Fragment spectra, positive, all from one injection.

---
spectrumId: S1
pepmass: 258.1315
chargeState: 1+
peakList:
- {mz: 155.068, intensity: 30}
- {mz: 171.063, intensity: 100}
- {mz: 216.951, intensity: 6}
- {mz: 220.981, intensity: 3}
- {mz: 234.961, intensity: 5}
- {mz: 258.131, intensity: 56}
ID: Best ion formula, uncertain: C10H21NNaO5+. tR 0.3 min.
Peak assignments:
- 155.068 C6H12NaO3+
- 171.063 C6H12NaO4+ (C4H9NO lost)
- 258.131 C10H21NNaO5+ (precursor)

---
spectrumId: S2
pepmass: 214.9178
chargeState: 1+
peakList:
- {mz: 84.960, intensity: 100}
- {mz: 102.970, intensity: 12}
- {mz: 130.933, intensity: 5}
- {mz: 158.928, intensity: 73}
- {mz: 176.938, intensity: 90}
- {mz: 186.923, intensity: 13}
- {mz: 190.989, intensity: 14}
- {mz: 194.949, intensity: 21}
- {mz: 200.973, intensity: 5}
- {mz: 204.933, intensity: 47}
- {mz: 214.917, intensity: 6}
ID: Reads as inorganic or metal-containing ion. tR 0.3 min.

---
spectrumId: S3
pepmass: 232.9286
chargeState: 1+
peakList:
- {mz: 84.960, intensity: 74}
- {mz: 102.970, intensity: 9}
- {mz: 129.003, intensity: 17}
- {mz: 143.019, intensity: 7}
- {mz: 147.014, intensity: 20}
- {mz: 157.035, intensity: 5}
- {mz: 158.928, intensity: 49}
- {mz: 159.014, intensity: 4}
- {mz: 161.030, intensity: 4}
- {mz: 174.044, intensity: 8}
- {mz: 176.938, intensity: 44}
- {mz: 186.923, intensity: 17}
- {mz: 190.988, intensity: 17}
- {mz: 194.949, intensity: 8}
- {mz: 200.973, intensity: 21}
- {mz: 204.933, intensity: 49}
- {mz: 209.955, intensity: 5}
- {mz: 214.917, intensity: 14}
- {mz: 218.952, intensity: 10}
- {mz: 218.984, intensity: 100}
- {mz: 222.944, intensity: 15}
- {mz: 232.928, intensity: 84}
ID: Reads as inorganic or metal-containing ion. tR 0.3 min.

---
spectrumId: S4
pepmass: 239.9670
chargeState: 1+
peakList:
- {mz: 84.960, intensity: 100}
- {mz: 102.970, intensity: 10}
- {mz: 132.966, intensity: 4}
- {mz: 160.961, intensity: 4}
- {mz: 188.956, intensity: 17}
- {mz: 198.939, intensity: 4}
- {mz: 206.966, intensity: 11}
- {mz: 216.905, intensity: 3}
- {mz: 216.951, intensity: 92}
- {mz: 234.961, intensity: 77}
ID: Reads as inorganic or metal-containing ion. tR 0.3 min.

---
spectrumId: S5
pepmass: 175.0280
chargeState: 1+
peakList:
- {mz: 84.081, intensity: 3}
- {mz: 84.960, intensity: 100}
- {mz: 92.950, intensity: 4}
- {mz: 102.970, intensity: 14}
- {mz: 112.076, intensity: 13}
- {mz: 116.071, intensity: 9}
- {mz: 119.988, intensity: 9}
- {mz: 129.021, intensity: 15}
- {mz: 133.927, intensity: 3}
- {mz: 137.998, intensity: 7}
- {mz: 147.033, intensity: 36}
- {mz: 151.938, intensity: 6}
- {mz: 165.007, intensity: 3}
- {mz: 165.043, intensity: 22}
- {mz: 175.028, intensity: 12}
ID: Reads as calcium adduct ion (CaC5H11O4+). tR 0.3 min.

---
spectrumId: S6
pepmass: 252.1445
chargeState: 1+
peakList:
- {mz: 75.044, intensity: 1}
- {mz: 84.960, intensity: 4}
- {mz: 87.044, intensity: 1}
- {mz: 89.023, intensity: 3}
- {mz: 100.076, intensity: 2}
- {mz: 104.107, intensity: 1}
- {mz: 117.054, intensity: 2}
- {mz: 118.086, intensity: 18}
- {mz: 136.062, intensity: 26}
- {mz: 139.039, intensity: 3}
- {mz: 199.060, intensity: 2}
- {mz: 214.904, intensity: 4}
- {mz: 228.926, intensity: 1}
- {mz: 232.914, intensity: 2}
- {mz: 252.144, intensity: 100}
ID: Fragments with one fitting formula: 136.062 C5H6N5+, 118.086 C5H12NO2+, 117.054 C5H9O3+, 100.076 C5H10NO+, 89.023 C3H5O3+. tR 0.3 min.

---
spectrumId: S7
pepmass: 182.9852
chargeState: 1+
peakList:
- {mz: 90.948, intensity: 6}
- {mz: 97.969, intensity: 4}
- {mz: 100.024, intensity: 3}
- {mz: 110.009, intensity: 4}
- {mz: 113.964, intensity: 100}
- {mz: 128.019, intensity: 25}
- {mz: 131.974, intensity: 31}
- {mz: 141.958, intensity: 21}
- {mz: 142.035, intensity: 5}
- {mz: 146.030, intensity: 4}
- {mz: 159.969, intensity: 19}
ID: Reads as inorganic or metal-containing ion. This scan alone may not settle the call. tR 0.4 min.

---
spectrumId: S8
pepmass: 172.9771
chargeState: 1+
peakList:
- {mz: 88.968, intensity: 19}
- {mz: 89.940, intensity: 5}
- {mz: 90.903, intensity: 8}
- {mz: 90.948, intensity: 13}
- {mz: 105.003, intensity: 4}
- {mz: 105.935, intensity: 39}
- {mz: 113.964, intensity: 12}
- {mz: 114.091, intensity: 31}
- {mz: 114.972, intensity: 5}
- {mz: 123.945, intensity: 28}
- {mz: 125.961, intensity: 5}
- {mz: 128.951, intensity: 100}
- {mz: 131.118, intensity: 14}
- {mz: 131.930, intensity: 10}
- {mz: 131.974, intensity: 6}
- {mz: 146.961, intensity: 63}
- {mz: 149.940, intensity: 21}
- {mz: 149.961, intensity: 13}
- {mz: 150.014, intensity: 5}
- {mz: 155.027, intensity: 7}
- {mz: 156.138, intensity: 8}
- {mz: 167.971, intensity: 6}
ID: Reads as inorganic or metal-containing ion. tR 0.4 min.

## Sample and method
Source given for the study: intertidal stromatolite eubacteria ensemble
MS platform: Q Exactive
Study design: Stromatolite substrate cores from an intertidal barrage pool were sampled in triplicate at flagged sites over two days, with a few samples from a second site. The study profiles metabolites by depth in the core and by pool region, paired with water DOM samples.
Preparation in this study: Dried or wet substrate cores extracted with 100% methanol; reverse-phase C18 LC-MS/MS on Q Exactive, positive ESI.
Core depth: bottom
Setting: Lower of pool
Material: stromatolite substrate core
Time: day 2
Method: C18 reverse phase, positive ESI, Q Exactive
Extract: methanol (100%)
Title: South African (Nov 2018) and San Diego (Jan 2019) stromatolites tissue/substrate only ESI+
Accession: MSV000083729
